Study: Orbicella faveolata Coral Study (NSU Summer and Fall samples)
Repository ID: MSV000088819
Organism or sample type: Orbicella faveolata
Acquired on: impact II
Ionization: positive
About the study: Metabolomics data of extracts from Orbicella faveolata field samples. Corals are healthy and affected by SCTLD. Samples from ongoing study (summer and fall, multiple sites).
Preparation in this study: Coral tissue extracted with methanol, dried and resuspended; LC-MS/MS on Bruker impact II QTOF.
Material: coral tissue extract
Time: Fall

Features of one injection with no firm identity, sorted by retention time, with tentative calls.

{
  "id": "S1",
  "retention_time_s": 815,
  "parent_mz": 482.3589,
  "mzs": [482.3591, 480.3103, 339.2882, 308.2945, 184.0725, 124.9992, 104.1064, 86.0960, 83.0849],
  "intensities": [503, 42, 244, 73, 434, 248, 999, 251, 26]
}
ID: Likely the lipid LPC O-16:0 (C24H52NO6P, [M+H]+). Estimated probability 0.73.
Assigned peaks: 86.0960: C5H12N+; 104.1064: C5H14NO+; 124.9992: C2H6O4P+; 339.2882: C21H39O3+; 482.3591: C24H53NO6P+ precursor

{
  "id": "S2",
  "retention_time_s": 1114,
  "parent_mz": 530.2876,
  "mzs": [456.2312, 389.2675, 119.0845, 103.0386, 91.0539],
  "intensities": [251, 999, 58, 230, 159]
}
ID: Tentative composition C26H45NO8P+. Estimated probability 0.84.
Assigned peaks: 91.0539: C7H7+; 103.0386: C4H7O3+; 119.0845: C9H11+; 389.2675: C24H37O4+

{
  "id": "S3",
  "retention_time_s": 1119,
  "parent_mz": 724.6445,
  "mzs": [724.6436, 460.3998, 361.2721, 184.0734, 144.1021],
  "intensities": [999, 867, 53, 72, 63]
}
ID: Ranked ion formulas (unconfirmed): C44H86NO6+ 0.74. Under C44H86NO6+: fragments: 460.3998 C26H54NO5+, 361.2721 C23H37O3+.

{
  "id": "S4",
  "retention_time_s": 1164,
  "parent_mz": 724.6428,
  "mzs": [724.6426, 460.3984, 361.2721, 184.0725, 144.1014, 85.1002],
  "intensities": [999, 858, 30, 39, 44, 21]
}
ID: Ranked ion formulas (unconfirmed): C44H86NO6+ 0.70.

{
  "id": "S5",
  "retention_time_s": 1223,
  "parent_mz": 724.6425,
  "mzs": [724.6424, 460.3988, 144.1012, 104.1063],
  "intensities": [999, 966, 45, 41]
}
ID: Ranked ion formulas (unconfirmed): C44H86NO6+ 0.80.

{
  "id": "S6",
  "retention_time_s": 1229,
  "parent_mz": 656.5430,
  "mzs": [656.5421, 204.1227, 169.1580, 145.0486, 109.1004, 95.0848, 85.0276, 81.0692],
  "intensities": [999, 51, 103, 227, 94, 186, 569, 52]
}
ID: Low-mass fragments fit 109.1004 C8H13+, 95.0848 C7H11+, 85.0276 C4H5O2+, 81.0692 C6H9+.

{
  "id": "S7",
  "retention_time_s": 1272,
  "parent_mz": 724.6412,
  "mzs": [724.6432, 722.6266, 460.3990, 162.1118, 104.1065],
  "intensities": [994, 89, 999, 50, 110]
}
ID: Ranked ion formulas (unconfirmed): C44H86NO6+ 0.53. Under C44H86NO6+: peaks explained: 460.3990 C26H54NO5+, 162.1118 C7H16NO3+.
